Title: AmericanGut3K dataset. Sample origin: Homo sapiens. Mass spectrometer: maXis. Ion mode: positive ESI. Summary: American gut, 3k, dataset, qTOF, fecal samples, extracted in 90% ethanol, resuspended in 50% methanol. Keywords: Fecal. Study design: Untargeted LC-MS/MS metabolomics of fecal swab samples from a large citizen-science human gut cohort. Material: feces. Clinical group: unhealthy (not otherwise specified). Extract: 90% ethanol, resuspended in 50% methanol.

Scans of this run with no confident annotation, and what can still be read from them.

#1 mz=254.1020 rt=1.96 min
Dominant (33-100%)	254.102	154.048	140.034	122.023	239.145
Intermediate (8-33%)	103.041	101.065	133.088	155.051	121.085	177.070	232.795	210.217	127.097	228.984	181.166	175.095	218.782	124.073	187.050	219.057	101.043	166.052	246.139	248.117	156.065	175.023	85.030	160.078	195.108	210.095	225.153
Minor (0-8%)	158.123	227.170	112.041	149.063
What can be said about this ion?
Ion formula probably C12H16NO5+.
Annotated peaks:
- 122.023 C6H4NO2+
- 140.034 C6H6NO3+
- 154.048 C7H8NO3+
- 156.065 C7H10NO3+ (C5H6O2 lost)
- 254.102 C12H16NO5+ precursor

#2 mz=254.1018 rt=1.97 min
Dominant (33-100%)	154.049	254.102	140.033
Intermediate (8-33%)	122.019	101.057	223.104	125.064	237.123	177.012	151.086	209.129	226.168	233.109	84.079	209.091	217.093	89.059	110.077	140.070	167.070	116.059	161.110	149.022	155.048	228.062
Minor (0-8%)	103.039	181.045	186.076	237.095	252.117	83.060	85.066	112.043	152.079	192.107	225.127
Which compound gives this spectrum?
Likely formula C12H15NO5 ([M+H]+, ion C12H16NO5+).
Annotated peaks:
- 84.079 C5H10N+
- 85.066 C5H9O+
- 89.059 C4H9O2+
- 103.039 C4H7O3+
- 140.033 C6H6NO3+
- 140.070 C7H10NO2+
- 149.022 C8H5O3+
- 154.049 C7H8NO3+
- 155.048 C11H7O+ (CH9NO4 lost)
- 167.070 C9H11O3+ (C3H5NO2 lost)
- 186.076 C8H12NO4+ (C4H4O lost)
- 254.102 C12H16NO5+ precursor

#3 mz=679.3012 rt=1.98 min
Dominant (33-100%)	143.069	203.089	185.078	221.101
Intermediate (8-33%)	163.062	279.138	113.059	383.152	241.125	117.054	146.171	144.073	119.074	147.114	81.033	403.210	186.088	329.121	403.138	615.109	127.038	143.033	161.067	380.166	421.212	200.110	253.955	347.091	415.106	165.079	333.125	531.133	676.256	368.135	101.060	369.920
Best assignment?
Ion formula probably C27H51O19+. This scan alone may not settle the call.

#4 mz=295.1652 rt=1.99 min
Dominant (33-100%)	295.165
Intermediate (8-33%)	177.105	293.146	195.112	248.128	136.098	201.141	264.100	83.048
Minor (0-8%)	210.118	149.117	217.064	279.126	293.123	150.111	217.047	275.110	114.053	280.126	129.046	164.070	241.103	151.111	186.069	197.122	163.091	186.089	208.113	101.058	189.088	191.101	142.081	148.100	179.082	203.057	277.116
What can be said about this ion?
Ion formula probably C15H23N2O4+. This scan alone may not settle the call.

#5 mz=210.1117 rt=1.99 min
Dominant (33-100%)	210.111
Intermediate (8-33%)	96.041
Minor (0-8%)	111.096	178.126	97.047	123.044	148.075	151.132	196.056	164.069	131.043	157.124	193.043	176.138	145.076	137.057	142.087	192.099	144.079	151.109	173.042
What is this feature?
Ion formula probably C11H16NO3+.

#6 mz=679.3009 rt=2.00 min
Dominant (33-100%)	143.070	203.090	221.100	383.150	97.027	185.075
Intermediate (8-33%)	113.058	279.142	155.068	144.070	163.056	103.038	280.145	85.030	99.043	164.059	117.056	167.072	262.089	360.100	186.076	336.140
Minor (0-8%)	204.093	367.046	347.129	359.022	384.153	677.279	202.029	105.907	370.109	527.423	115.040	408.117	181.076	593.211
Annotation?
Likely formula C27H50O19 ([M+H]+, ion C27H51O19+).
Annotated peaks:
- 99.043 C5H7O2+
- 103.038 C4H7O3+
- 143.070 C7H11O3+
- 203.090 C9H15O5+
- 221.100 C9H17O6+
- 279.142 C12H23O7+
- 359.022 C13H11O12+
- 367.046 C19H11O8+
- 383.150 C15H27O11+

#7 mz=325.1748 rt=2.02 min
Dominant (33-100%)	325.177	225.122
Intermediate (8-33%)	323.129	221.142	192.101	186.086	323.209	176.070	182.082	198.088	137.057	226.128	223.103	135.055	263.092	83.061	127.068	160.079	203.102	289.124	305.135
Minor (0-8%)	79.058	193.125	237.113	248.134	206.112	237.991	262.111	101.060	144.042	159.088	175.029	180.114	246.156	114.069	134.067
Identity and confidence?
Ion formula probably C16H25N2O5+. This scan alone may not settle the call.

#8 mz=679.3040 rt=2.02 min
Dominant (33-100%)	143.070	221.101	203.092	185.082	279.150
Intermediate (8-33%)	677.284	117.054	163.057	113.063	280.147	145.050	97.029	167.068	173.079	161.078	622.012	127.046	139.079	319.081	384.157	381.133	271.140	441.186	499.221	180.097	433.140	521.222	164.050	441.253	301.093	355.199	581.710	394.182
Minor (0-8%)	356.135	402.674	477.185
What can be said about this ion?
Likely formula C27H50O19 ([M+H]+, ion C27H51O19+). This scan alone may not settle the call.
Annotated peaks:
- 97.029 C5H5O2+
- 117.054 C5H9O3+
- 143.070 C7H11O3+
- 145.050 C6H9O4+
- 185.082 C9H13O4+
- 203.092 C9H15O5+
- 221.101 C9H17O6+
- 319.081 C16H15O7+
